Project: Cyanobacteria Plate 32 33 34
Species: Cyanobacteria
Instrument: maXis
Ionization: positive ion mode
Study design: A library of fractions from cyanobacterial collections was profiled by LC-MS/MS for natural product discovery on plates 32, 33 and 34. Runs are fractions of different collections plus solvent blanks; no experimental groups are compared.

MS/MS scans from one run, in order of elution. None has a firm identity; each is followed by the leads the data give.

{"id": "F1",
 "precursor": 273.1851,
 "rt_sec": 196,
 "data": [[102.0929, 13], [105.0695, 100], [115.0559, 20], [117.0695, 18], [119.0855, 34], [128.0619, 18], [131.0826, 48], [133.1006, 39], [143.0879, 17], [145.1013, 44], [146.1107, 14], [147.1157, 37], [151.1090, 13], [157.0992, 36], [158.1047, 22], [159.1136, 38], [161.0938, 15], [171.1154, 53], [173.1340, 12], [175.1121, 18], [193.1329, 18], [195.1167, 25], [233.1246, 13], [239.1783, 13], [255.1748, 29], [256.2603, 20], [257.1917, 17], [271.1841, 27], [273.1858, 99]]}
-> Composition C18H25O2+; not identified further.

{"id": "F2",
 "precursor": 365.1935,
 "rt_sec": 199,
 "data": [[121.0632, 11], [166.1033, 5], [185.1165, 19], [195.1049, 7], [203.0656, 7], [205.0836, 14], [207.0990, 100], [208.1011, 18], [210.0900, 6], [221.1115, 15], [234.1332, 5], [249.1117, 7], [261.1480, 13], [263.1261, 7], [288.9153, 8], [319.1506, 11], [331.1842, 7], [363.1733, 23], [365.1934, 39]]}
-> Ion C18H30NaO6+, likely [M+Na]+ of C18H30O6; structure open. This scan alone may not settle the call.
Peak assignments: m/z 121.0632 C6H10NaO+; m/z 185.1165 C10H17O3+; m/z 205.0836 C10H14NaO3+; m/z 207.0990 C10H16NaO3+; m/z 261.1480 C16H21O3+; m/z 319.1506 C16H24NaO5+; m/z 365.1934 precursor

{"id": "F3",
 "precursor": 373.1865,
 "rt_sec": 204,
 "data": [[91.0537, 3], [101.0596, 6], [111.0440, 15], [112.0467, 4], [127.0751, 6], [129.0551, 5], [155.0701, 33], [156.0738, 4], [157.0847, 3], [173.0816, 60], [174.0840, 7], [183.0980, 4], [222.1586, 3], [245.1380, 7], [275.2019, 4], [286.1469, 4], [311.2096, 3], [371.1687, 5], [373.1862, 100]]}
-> Ion C18H29O8+, likely [M+H]+ of C18H28O8; structure open.
Possible structures for C18H28O8 [M+H]+ (probability): 0.12 O=C1CCCCC(=O)OCCOC(=O)CCCCC(=O)OCCCCO1 (in silico); 0.03 O=C1CCCCC(=O)OCCCCOC(=O)CCC(=O)OCCCCO1 (in silico); 0.85 something else
Peak assignments: m/z 91.0537 C7H7+; m/z 101.0596 C5H9O2+; m/z 111.0440 C6H7O2+; m/z 127.0751 C7H11O2+; m/z 129.0551 C6H9O3+; m/z 155.0701 C8H11O3+; m/z 173.0816 C8H13O4+; m/z 245.1380 C12H21O5+; m/z 373.1862 precursor

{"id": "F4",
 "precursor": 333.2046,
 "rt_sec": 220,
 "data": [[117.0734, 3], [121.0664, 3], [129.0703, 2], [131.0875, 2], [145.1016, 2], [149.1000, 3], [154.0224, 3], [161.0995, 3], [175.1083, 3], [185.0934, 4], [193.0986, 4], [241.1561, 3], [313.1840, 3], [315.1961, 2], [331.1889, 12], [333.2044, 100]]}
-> Tentative composition C18H30NaO4+. This scan alone may not settle the call.

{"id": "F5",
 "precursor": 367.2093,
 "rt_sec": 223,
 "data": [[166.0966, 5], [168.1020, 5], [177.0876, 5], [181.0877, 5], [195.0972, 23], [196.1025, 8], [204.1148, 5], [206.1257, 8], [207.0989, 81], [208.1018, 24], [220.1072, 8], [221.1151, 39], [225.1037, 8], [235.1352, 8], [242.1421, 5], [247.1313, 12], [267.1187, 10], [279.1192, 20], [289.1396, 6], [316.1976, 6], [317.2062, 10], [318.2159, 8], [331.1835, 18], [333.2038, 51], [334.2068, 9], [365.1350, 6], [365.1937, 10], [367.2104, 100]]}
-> A weak lead: FA 18:2;O4, C18H32O6, [M+Na]+.
Peak assignments: m/z 177.0876 C9H14NaO2+; m/z 207.0989 C10H16NaO3+; m/z 221.1151 C11H18NaO3+; m/z 267.1187 C12H20NaO5+; m/z 279.1192 C13H20NaO5+; m/z 367.2104 precursor

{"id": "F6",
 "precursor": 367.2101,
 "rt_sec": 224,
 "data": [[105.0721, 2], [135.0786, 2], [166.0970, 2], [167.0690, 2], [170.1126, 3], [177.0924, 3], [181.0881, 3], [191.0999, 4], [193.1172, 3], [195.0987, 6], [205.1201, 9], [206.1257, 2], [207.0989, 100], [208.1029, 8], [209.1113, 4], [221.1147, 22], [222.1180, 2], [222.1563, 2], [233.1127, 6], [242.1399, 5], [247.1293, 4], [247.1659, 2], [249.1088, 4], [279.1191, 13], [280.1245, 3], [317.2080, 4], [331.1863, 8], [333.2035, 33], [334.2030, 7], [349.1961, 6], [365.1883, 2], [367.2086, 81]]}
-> A weak lead: FA 18:2;O4, C18H32O6, [M+Na]+.
Peak assignments: m/z 195.0987 C9H16NaO3+; m/z 205.1201 C11H18NaO2+; m/z 207.0989 C10H16NaO3+; m/z 221.1147 C11H18NaO3+; m/z 247.1293 C13H20NaO3+; m/z 279.1191 C13H20NaO5+; m/z 349.1961 C18H30NaO5+; m/z 367.2086 precursor

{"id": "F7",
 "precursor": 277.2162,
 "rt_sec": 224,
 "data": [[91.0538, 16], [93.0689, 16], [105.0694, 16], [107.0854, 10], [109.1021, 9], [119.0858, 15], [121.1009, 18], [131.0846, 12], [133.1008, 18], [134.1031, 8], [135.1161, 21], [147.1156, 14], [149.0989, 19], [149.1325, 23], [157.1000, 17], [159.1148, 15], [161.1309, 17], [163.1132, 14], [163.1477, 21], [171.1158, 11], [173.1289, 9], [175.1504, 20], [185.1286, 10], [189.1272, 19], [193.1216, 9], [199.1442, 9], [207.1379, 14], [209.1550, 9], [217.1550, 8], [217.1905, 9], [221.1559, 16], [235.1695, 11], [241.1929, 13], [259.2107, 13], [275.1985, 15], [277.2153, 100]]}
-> Composition C18H29O2+; not identified further.

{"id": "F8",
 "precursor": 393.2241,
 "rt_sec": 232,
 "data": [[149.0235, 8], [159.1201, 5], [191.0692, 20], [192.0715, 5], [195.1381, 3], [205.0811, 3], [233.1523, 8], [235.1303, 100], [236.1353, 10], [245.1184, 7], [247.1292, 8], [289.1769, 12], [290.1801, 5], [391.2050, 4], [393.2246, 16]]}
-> Ion C20H34NaO6+, likely [M+Na]+ of C20H34O6; structure open.
Peak assignments: m/z 149.0235 C8H5O3+; m/z 191.0692 C11H11O3+; m/z 235.1303 C12H20NaO3+; m/z 247.1292 C13H20NaO3+; m/z 289.1769 C16H26NaO3+; m/z 393.2246 precursor

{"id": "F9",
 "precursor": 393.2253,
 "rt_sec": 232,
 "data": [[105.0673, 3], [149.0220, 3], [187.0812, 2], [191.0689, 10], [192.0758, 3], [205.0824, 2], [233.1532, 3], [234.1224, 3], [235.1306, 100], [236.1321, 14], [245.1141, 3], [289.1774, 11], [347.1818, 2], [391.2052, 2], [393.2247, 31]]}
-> Ion C20H34NaO6+, likely [M+Na]+ of C20H34O6; structure open.
Peak assignments: m/z 235.1306 C12H20NaO3+; m/z 289.1774 C16H26NaO3+; m/z 393.2247 precursor

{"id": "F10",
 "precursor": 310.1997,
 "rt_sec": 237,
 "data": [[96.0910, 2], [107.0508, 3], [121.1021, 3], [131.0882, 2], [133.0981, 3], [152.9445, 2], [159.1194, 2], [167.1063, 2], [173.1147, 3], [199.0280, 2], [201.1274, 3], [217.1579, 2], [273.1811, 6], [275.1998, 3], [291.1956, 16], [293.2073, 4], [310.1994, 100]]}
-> Tentative composition C15H29NNaO4+. Another ion of the same compound would help confirm this.

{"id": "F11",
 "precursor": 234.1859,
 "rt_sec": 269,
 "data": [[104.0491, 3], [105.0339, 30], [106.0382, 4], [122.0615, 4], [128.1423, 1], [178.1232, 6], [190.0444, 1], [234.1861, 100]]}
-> [M+H]+ of C15H23NO; best candidate, uncertain: N,N-dibutylbenzamide, CCCCN(CCCC)C(=O)c1ccccc1. Likely class: Benzene and substituted derivatives.
Possible structures for C15H23NO [M+H]+ (probability): 0.51 N,N-dibutylbenzamide, CCCCN(CCCC)C(=O)c1ccccc1; 0.49 something else
Peak assignments: m/z 104.0491 C7H6N+; m/z 105.0339 C7H5O+; m/z 178.1232 C11H16NO+; m/z 234.1861 precursor

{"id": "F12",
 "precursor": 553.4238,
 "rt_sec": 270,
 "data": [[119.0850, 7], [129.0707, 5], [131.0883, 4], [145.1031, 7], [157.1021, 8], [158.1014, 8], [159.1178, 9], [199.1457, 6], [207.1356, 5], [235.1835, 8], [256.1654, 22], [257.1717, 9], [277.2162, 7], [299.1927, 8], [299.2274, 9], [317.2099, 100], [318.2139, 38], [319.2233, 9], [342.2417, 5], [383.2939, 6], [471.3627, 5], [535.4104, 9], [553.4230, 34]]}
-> By mass alone: 159.1178 C12H15+, 157.1021 C12H13+, 119.0850 C9H11+. No confident formula. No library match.

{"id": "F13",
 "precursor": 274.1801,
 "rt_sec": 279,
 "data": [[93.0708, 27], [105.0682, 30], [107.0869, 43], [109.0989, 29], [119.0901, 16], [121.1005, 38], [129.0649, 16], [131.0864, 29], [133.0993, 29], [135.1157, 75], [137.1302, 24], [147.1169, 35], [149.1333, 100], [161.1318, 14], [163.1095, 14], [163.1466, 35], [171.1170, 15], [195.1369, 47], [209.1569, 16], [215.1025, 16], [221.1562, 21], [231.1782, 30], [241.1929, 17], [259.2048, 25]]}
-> Tentative composition C17H24NO2+.
Peak assignments: m/z 93.0708 C7H9+; m/z 121.1005 C9H13+; m/z 131.0864 C10H11+; m/z 135.1157 C10H15+; m/z 147.1169 C11H15+; m/z 149.1333 C11H17+; m/z 161.1318 C12H17+; m/z 171.1170 C13H15+; m/z 195.1369 C12H19O2+

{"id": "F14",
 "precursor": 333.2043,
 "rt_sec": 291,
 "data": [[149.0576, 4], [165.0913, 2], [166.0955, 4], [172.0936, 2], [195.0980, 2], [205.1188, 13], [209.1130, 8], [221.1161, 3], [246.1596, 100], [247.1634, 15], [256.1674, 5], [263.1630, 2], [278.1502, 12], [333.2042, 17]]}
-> Tentative composition C18H30NaO4+. This scan alone may not settle the call.
Peak assignments: m/z 205.1188 C11H18NaO2+; m/z 333.2042 precursor

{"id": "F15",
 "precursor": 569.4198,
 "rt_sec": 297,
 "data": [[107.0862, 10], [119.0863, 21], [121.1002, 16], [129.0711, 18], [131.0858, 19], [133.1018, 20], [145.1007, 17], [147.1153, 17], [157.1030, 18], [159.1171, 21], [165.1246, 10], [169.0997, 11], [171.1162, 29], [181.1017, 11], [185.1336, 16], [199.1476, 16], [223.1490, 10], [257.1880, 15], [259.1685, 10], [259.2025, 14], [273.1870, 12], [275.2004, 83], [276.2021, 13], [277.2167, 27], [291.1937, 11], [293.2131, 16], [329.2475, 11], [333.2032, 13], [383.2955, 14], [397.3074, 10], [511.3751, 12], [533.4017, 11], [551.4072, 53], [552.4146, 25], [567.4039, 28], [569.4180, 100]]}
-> Ion C36H57O5+, likely [M+H]+ of C36H56O5; structure open.
Peak assignments: m/z 107.0862 C8H11+; m/z 119.0863 C9H11+; m/z 121.1002 C9H13+; m/z 131.0858 C10H11+; m/z 133.1018 C10H13+; m/z 145.1007 C11H13+; m/z 159.1171 C12H15+; m/z 171.1162 C13H15+; m/z 181.1017 C14H13+; m/z 185.1336 C14H17+; m/z 199.1476 C15H19+; m/z 223.1490 C17H19+; m/z 259.1685 C17H23O2+; m/z 275.2004 C18H27O2+; m/z 277.2167 C18H29O2+; m/z 291.1937 C18H27O3+; m/z 329.2475 C22H33O2+; m/z 383.2955 C26H39O2+; m/z 397.3074 C27H41O2+; m/z 511.3751 C33H51O4+; m/z 533.4017 C36H53O3+; m/z 551.4072 C36H55O4+; m/z 552.4146 C36H56O4+•; m/z 569.4180 precursor

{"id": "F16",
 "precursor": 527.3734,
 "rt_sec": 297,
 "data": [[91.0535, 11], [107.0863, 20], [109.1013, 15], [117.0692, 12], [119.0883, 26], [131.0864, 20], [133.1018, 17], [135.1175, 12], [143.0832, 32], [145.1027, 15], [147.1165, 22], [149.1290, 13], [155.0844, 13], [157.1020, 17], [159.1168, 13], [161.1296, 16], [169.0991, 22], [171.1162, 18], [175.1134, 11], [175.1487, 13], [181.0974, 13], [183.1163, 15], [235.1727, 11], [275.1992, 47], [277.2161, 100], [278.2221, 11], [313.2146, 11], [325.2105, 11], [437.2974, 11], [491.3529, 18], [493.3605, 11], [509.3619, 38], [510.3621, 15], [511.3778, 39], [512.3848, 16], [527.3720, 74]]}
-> Composition C33H51O5+; not identified further. This scan alone may not settle the call.
Peak assignments: m/z 91.0535 C7H7+; m/z 107.0863 C8H11+; m/z 109.1013 C8H13+; m/z 117.0692 C9H9+; m/z 131.0864 C10H11+; m/z 133.1018 C10H13+; m/z 135.1175 C10H15+; m/z 147.1165 C11H15+; m/z 155.0844 C12H11+; m/z 157.1020 C12H13+; m/z 159.1168 C12H15+; m/z 171.1162 C13H15+; m/z 175.1487 C13H19+; m/z 183.1163 C14H15+; m/z 275.1992 C18H27O2+; m/z 277.2161 C18H29O2+; m/z 313.2146 C21H29O2+; m/z 491.3529 C33H47O3+; m/z 509.3619 C33H49O4+; m/z 527.3720 precursor

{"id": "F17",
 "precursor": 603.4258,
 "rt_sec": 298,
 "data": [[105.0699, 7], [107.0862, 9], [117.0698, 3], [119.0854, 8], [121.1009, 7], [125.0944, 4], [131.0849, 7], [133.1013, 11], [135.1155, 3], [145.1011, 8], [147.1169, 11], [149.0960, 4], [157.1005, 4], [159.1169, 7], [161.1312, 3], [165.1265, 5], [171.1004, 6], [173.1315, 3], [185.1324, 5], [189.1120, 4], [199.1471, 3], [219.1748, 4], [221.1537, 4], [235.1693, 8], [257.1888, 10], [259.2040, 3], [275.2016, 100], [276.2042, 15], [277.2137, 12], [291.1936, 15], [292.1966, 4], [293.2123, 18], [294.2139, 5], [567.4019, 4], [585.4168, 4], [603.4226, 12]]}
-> Tentative composition C36H59O7+. Another ion of the same compound would help confirm this.
Peak assignments: m/z 105.0699 C8H9+; m/z 107.0862 C8H11+; m/z 119.0854 C9H11+; m/z 121.1009 C9H13+; m/z 131.0849 C10H11+; m/z 133.1013 C10H13+; m/z 145.1011 C11H13+; m/z 147.1169 C11H15+; m/z 157.1005 C12H13+; m/z 159.1169 C12H15+; m/z 165.1265 C11H17O+; m/z 171.1004 C9H15O3+; m/z 185.1324 C14H17+; m/z 189.1120 C9H17O4+; m/z 221.1537 C14H21O2+; m/z 235.1693 C15H23O2+; m/z 257.1888 C18H25O+; m/z 275.2016 C18H27O2+; m/z 291.1936 C18H27O3+; m/z 293.2123 C18H29O3+; m/z 567.4019 C36H55O5+; m/z 585.4168 C36H57O6+; m/z 603.4226 precursor

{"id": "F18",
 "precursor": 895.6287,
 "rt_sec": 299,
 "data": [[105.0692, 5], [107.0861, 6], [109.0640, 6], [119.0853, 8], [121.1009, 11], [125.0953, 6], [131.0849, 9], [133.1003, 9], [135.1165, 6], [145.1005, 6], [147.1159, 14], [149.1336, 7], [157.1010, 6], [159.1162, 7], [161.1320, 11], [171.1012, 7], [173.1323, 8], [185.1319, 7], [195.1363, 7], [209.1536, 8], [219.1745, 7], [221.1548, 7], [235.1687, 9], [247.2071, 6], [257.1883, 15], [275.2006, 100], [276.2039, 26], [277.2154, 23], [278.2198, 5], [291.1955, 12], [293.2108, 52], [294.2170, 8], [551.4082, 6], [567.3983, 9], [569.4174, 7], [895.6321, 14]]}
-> By mass alone: 173.1323 C13H17+, 161.1320 C12H17+, 159.1162 C12H15+, 157.1010 C12H13+, 145.1005 C11H13+, 135.1165 C10H15+, 131.0849 C10H11+, 121.1009 C9H13+, 119.0853 C9H11+, 107.0861 C8H11+, 105.0692 C8H9+. No confident formula. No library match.
